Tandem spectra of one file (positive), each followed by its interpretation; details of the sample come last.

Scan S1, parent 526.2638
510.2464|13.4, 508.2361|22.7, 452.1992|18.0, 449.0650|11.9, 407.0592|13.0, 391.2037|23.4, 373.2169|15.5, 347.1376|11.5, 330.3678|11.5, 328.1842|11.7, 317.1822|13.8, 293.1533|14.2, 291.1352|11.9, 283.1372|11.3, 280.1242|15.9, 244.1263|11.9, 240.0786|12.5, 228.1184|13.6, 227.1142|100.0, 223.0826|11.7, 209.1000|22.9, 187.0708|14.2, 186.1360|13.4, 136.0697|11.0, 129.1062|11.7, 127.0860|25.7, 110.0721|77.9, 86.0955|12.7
C22H36N7O8+; most likely C22H35N7O8 as [M+H]+. No structure assigned. A better scan would help confirm this. Eluted at 1.4 min.
Assigned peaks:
  452.1992: C19H28N6O7+•
  391.2037: C15H29N5O7+•
  317.1822: C13H25N4O5+
  291.1352: C15H19N2O4+
  280.1242: C8H18N5O6+
  244.1263: C5H18N5O6+
  240.0786: C15H12O3+•
  227.1142: C9H15N4O3+
  223.0826: C9H11N4O3+
  187.0708: C7H11N2O4+
  127.0860: C6H11N2O+
  110.0721: C5H8N3+
  86.0955: C5H12N+
Ranked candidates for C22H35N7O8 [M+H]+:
  CCC(C)C(NC(=O)CNC(=O)C(N)CCC(=O)O)C(=O)NC(Cc1cnc[nH]1)C(=O)NC(C)C(=O)O (in silico) 0.09
  CC(C)CC(NC(=O)CNC(=O)C(N)CCC(=O)O)C(=O)NC(Cc1cnc[nH]1)C(=O)NC(C)C(=O)O 0.05
  other 0.86

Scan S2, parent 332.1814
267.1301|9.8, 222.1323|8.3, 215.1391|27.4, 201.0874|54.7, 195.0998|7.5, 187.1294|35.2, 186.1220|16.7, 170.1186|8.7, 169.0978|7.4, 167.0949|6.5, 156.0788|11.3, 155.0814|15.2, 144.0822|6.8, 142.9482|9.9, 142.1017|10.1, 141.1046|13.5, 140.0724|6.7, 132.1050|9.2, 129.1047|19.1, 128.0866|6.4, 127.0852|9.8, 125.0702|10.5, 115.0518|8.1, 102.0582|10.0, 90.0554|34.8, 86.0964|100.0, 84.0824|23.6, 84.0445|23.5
C14H26N3O6+; most likely C14H25N3O6 as [M+H]+. No structure assigned. Eluted at 1.4 min.
Assigned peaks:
  222.1323: C9H20NO5+ loss of C5H6N2O
  215.1391: C10H19N2O3+ loss of C4H7NO3
  201.0874: C8H13N2O4+ loss of C6H13NO2
  170.1186: C9H16NO2+ loss of C5H10N2O4
  169.0978: C8H13N2O2+ loss of C6H13NO4
  155.0814: C7H11N2O2+ loss of C7H15NO4
  125.0702: C6H9N2O+
  90.0554: C3H8NO2+
  86.0964: C5H12N+
  84.0445: C4H6NO+
Ranked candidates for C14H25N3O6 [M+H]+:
  Ile-Glu-Ala, CCC(C)C(N)C(=O)NC(CCC(=O)O)C(=O)NC(C)C(=O)O 0.22
  Ala-Glu-Ile, CCC(C)C(NC(=O)C(CCC(=O)O)NC(=O)C(C)N)C(=O)O 0.04
  Glu-Ala-Leu, CC(C)CC(NC(=O)C(C)NC(=O)C(N)CCC(=O)O)C(=O)O 0.04
  other 0.70

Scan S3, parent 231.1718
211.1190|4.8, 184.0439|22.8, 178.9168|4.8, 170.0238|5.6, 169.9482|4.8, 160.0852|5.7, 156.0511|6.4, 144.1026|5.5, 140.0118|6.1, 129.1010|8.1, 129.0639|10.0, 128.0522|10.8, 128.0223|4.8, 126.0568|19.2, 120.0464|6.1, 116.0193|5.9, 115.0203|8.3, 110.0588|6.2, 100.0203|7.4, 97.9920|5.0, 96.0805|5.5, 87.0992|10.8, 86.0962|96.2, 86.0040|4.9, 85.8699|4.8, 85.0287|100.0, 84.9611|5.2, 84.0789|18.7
Tentatively ValylIsoleucine, CCC(C)C(NC(=O)C(N)C(C)C)C(=O)O or a related isomer (C11H22N2O3, [M+H]+). Likely class: Carboxylic acids and derivatives. A better scan would help confirm this. Eluted at 1.4 min.
Assigned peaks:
  144.1026: C7H14NO2+ loss of C4H9NO
  96.0805: C6H10N+ loss of C5H13NO3
  86.0962: C5H12N+ loss of C6H11NO3
  85.0287: C4H5O2+ loss of C7H18N2O

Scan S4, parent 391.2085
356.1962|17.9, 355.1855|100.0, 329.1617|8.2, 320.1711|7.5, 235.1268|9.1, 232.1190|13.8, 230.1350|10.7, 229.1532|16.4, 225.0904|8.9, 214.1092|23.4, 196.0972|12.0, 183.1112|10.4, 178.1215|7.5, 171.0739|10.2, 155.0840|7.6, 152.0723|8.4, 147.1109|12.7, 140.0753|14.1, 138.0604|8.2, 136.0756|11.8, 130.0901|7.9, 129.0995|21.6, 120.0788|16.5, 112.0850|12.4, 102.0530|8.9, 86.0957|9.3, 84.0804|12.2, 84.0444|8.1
C17H31N2O8+; most likely C17H30N2O8 as [M+H]+. No structure assigned. A better scan would help confirm this. Eluted at 1.6 min.
Assigned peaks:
  356.1962: C17H28N2O6+•
  355.1855: C17H27N2O6+ loss of 2 H2O
  320.1711: C14H26NO7+ loss of C3H5NO
  232.1190: C10H18NO5+ loss of C7H13NO3
  214.1092: C13H14N2O+•
  196.0972: C10H14NO3+ loss of C7H17NO5
  136.0756: C8H10NO+
  86.0957: C5H12N+
  84.0804: C5H10N+
  84.0444: C4H6NO+

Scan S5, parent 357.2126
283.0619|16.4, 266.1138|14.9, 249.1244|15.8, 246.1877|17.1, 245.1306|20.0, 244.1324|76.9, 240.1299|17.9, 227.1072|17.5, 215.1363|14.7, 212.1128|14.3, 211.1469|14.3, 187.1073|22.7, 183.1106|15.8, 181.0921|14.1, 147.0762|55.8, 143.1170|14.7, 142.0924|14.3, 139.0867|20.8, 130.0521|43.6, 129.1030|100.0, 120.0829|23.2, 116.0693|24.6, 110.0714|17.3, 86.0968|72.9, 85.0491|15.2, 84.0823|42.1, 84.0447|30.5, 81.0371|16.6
C16H29N4O5+; most likely C16H28N4O5 as [M+H]+. No structure assigned. A better scan would help confirm this. Eluted at 1.3 min.
Assigned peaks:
  266.1138: C14H18O5+•
  249.1244: C13H17N2O3+ loss of C3H12N2O2
  244.1324: C15H18NO2+ loss of CH11N3O3
  187.1073: C8H15N2O3+ loss of C8H14N2O2
  181.0921: C4H13N4O4+ loss of C12H16O
  147.0762: C5H11N2O3+
  143.1170: C7H15N2O+
  139.0867: C7H11N2O+
  130.0521: C8H6N2+•
  129.1030: C6H13N2O+
  110.0714: C5H8N3+
  86.0968: C5H12N+
  84.0447: C4H6NO+
Ranked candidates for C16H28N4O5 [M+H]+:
  Ile-Pro-Gln, CCC(C)C(N)C(=O)N1CCCC1C(=O)NC(CCC(N)=O)C(=O)O 0.28
  Leu-Pro-Gln, CC(C)CC(N)C(=O)N1CCCC1C(=O)NC(CCC(N)=O)C(=O)O 0.14
  other 0.58

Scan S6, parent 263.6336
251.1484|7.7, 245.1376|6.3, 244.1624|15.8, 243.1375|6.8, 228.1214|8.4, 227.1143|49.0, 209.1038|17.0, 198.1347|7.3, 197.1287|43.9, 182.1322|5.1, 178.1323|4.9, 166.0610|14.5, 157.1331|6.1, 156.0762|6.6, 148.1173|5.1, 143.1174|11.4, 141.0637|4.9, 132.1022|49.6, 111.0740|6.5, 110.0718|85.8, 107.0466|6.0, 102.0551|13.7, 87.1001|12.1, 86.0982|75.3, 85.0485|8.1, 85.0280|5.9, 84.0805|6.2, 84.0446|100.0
Unknown. Eluted at 1.4 min.

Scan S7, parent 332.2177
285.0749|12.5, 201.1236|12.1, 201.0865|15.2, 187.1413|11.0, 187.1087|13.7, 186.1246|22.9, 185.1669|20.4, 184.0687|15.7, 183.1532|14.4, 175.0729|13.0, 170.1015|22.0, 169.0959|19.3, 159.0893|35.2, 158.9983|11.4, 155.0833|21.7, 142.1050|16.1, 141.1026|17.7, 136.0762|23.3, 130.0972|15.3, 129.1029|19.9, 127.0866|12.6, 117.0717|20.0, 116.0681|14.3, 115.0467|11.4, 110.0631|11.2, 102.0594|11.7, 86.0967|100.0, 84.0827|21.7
Tentative composition C15H30N3O5+. Eluted at 1.5 min.
Assigned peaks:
  201.1236: C9H17N2O3+ loss of C6H13NO2
  201.0865: C8H13N2O4+ loss of C7H17NO
  187.1087: C8H15N2O3+ loss of C7H15NO2
  186.1246: C8H16N3O2+ loss of C7H14O3
  175.0729: C9H9N3O+•
  141.1026: C7H13N2O+ loss of C8H17NO4
  136.0762: C8H10NO+ loss of C7H20N2O4
  130.0972: C5H12N3O+
  129.1029: C6H13N2O+
  127.0866: C6H11N2O+
  86.0967: C5H12N+
Ranked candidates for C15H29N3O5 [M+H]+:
  Marimastat, CNC(=O)C(NC(=O)C(CC(C)C)C(O)C(=O)NO)C(C)(C)C 0.17
  Ile-Leu-Ser, CCC(C)C(N)C(=O)NC(CC(C)C)C(=O)NC(CO)C(=O)O 0.04
  Ile-Ser-Ile, CCC(C)C(N)C(=O)NC(CO)C(=O)NC(C(=O)O)C(C)CC 0.03
  other 0.76

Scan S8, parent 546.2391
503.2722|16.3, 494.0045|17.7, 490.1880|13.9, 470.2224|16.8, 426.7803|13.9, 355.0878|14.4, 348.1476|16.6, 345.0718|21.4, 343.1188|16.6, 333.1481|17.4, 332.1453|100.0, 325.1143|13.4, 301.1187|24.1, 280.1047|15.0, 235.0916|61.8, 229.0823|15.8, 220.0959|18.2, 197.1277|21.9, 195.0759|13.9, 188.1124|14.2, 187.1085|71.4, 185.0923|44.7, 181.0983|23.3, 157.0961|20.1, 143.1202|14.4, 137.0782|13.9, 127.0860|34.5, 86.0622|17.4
Tentative composition C22H36N5O11+. A better scan would help confirm this. Eluted at 1.5 min.
Assigned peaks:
  490.1880: C19H30N4O11+•
  355.0878: C13H15N4O8+ loss of C9H21NO3
  343.1188: C19H19O6+
  332.1453: C13H22N3O7+
  280.1047: C11H14N5O4+
  235.0916: C8H15N2O6+
  229.0823: C9H13N2O5+
  220.0959: C12H14NO3+
  197.1277: C10H17N2O2+
  195.0759: C9H11N2O3+
  187.1085: C8H15N2O3+
  185.0923: C8H13N2O3+
  127.0860: C6H11N2O+

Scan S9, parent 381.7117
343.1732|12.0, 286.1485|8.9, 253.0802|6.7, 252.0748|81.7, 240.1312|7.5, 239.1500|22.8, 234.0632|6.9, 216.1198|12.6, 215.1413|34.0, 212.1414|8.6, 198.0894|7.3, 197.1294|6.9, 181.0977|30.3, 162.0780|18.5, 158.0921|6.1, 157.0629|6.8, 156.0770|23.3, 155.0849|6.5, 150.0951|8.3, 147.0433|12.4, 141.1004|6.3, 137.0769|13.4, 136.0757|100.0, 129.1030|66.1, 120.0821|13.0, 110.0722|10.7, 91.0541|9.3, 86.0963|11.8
Fragments with one fitting formula: 158.0921 C6H12N3O2+, 155.0849 C12H11+, 129.1030 C6H13N2O+, 91.0541 C7H7+, 86.0963 C5H12N+. Eluted at 1.6 min.

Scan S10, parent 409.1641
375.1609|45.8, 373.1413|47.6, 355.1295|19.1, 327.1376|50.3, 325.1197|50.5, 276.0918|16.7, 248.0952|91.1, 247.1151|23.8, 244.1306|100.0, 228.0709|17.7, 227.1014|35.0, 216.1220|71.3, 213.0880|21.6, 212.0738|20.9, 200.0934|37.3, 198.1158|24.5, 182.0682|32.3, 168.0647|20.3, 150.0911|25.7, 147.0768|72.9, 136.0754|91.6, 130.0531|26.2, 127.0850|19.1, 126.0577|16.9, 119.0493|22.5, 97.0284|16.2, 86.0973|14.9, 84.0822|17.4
Neutral losses: 2 H2O to 373.1413. Fragments with one fitting formula: 86.0973 C5H12N+. Eluted at 1.4 min.

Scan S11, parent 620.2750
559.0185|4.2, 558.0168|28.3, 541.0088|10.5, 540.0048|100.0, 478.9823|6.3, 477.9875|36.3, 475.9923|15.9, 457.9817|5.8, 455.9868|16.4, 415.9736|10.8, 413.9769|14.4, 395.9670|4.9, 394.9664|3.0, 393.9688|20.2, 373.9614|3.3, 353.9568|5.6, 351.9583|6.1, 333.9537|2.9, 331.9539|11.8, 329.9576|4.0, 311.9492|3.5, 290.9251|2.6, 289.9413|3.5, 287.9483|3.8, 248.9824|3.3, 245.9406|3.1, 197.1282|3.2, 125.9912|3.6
Tentative composition C25H42N5O13+. A better scan would help confirm this. Much of the strong signal is not assigned to this ion. Eluted at 1.5 min.

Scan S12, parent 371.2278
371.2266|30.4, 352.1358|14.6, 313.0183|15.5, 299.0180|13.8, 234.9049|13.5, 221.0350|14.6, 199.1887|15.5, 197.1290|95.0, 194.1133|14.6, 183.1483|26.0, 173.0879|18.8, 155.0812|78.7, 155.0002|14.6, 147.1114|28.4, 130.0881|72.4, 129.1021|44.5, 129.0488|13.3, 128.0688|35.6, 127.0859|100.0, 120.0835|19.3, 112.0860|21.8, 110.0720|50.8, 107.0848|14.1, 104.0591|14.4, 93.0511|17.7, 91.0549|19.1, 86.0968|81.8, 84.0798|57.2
Tentative composition C17H31N4O5+. Eluted at 1.4 min.
Assigned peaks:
  371.2266: C17H31N4O5+ (precursor)
  197.1290: C10H17N2O2+ loss of C7H14N2O3
  194.1133: C6H16N3O4+ loss of C11H15NO
  183.1483: C10H19N2O+ loss of C7H12N2O4
  155.0812: C7H11N2O2+
  129.1021: C6H13N2O+
  127.0859: C6H11N2O+
  112.0860: C5H10N3+
  110.0720: C5H8N3+
  107.0848: C8H11+
  91.0549: C7H7+
  86.0968: C5H12N+
  84.0798: C5H10N+

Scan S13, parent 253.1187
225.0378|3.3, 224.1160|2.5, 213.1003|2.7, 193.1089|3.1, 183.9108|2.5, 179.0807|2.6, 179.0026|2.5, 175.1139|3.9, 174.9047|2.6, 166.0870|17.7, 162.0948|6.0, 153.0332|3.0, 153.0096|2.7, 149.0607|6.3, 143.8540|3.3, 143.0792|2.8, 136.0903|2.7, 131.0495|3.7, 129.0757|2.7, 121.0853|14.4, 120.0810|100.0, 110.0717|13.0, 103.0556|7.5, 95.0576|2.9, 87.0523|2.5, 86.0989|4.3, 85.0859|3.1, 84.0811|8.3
C12H17N2O4+; most likely C12H16N2O4 as [M+H]+. No structure assigned. Likely class: Carboxylic acids and derivatives. Eluted at 1.5 min.
Assigned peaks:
  166.0870: C9H12NO2+ loss of C3H5NO2
  149.0607: C9H9O2+ loss of C3H8N2O2
  120.0810: C8H10N+ loss of C4H7NO4
  84.0811: C5H10N+ loss of C7H7NO4

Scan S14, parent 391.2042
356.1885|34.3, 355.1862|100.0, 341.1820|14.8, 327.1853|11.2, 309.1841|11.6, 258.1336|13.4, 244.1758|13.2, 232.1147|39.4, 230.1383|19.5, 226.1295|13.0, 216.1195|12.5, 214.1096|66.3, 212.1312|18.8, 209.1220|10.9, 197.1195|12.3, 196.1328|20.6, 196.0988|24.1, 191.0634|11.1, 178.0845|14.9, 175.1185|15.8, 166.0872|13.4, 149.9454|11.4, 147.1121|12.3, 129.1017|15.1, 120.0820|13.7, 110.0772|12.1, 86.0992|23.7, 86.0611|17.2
Fragments with one fitting formula: 166.0872 C9H12NO2+, 147.1121 C6H15N2O2+. Eluted at 1.6 min.

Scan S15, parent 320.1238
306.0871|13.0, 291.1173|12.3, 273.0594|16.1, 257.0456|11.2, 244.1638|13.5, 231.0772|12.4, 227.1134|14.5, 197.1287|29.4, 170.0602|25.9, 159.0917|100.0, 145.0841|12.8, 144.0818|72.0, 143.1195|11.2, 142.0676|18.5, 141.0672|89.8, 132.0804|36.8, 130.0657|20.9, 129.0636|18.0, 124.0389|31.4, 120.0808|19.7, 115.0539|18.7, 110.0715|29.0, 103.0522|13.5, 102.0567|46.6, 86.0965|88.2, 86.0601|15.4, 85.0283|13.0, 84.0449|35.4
Tentative composition C15H18N3O5+. Likely class: Carboxylic acids and derivatives. Eluted at 1.5 min.
Assigned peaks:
  231.0772: C12H11N2O3+ loss of C3H7NO2
  170.0602: C11H8NO+ loss of C4H10N2O4
  159.0917: C10H11N2+ loss of C5H7NO5
  132.0804: C9H10N+ loss of C6H8N2O5
  130.0657: C9H8N+ loss of C6H10N2O5
  124.0389: C6H6NO2+ loss of C9H12N2O3
  120.0808: C8H10N+
  115.0539: C9H7+
  110.0715: C5H8N3+
  86.0965: C5H12N+
  86.0601: C4H8NO+
  85.0283: C4H5O2+
  84.0449: C4H6NO+
Ranked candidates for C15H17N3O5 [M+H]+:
  Tryptophyl-Aspartate, NC(Cc1c[nH]c2ccccc12)C(=O)NC(CC(=O)O)C(=O)O 0.39
  CC(NC(=O)C(N)Cc1c[nH]c2ccccc12)(C(=O)O)C(=O)O (in silico) 0.03
  other 0.58

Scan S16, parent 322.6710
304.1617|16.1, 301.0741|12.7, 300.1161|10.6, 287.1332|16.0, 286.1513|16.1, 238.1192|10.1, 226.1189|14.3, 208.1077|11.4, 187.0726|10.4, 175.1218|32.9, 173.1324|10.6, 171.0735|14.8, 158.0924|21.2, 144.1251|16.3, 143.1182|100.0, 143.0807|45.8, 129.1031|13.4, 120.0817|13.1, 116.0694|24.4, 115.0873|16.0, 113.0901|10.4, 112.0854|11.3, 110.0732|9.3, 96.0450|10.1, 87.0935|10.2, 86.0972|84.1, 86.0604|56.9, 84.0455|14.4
Fragments with one fitting formula: 120.0817 C8H10N+, 115.0873 C5H11N2O+, 96.0450 C5H6NO+, 86.0972 C5H12N+, 86.0604 C4H8NO+. Commonly read as 86.0972 (leucine or isoleucine immonium), though other structures fit. Eluted at 1.3 min.

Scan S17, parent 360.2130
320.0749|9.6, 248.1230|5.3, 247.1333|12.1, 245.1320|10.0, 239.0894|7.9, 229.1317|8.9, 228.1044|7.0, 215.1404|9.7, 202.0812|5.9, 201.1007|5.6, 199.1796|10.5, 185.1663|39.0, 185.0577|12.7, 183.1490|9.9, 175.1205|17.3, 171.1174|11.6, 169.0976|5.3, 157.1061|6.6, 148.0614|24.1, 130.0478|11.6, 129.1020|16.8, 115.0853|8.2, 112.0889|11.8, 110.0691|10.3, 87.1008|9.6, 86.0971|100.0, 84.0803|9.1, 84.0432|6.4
C16H30N3O6+; most likely C16H29N3O6 as [M+H]+. No structure assigned. Eluted at 1.4 min.
Assigned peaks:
  248.1230: C9H18N3O5+ loss of C7H12O
  247.1333: C15H19O3+ loss of CH11N3O3
  202.0812: C7H12N3O4+ loss of C9H18O2
  199.1796: C11H23N2O+ loss of C5H7NO5
  185.0577: C10H7N3O+•
  183.1490: C10H19N2O+ loss of C6H11NO5
  171.1174: C13H15+ loss of C3H15N3O6
  169.0976: C8H13N2O2+ loss of C8H17NO4
  148.0614: C5H10NO4+
  129.1020: C6H13N2O+
  86.0971: C5H12N+
  84.0803: C5H10N+
Ranked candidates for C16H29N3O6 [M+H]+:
  Leu-Val-Glu, CC(C)CC(N)C(=O)NC(C(=O)NC(CCC(=O)O)C(=O)O)C(C)C 0.22
  Val-Ile-Glu, CCC(C)C(NC(=O)C(N)C(C)C)C(=O)NC(CCC(=O)O)C(=O)O 0.09
  Ile-Val-Glu, CCC(C)C(N)C(=O)NC(C(=O)NC(CCC(=O)O)C(=O)O)C(C)C 0.08
  Leu-Leu-Asp, CC(C)CC(N)C(=O)NC(CC(C)C)C(=O)NC(CC(=O)O)C(=O)O 0.05
  other 0.56

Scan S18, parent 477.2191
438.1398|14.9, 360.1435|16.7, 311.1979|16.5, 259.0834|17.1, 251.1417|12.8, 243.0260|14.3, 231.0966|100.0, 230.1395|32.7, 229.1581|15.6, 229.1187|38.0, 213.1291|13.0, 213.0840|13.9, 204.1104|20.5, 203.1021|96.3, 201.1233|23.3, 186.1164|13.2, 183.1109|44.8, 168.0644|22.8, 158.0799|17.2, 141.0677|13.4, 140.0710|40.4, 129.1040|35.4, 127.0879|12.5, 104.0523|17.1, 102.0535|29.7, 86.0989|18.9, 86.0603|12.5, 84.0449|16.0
C19H33N4O10+; most likely C19H32N4O10 as [M+H]+. No structure assigned. A better scan would help confirm this. Eluted at 1.3 min.
Assigned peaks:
  311.1979: C16H27N2O4+ loss of C3H6N2O6
  259.0834: C12H11N4O3+
  243.0260: C8H7N2O7+
  231.0966: C9H15N2O5+
  230.1395: C11H20NO4+
  229.1581: C16H21O+
  229.1187: C10H17N2O4+
  203.1021: C8H15N2O4+
  201.1233: C9H17N2O3+
  168.0644: C6H8N4O2+•
  140.0710: C7H10NO2+
  86.0603: C4H8NO+
  84.0449: C4H6NO+

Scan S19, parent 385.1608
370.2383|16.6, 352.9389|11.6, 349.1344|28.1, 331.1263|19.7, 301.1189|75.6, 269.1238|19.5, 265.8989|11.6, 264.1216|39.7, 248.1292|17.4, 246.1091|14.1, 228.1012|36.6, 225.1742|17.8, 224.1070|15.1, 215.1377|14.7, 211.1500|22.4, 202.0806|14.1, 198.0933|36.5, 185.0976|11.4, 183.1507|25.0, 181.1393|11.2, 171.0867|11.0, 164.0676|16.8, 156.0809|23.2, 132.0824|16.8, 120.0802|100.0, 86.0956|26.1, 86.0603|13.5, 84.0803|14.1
Tentative composition C17H25N2O8+. A better scan would help confirm this. Eluted at 1.4 min.
Assigned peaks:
  331.1263: C14H21NO8+•
  301.1189: C16H17N2O4+ loss of CH8O4
  269.1238: C10H21O8+ loss of C7H4N2
  264.1216: C14H18NO4+ loss of C3H7NO4
  248.1292: C14H18NO3+ loss of C3H7NO5
  228.1012: C14H14NO2+ loss of C3H11NO6
  224.1070: C15H14NO+ loss of C2H11NO7
  156.0809: C11H10N+
  120.0802: C8H10N+
  86.0956: C5H12N+
  86.0603: C4H8NO+
  84.0803: C5H10N+

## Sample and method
Source: Prevotella buccae
MS platform: maXis
Study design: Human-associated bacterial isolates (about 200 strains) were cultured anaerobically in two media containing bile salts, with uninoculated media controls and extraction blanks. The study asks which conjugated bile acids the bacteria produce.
Sample: time: 72 h anaerobic incubation; method: polar C18 reverse phase, positive ESI, maXis Q-ToF; material: bacterial culture; strain: Prevotella buccae D17; extract: methanol; medium: reinforced clostridial medium with bile salts
Project: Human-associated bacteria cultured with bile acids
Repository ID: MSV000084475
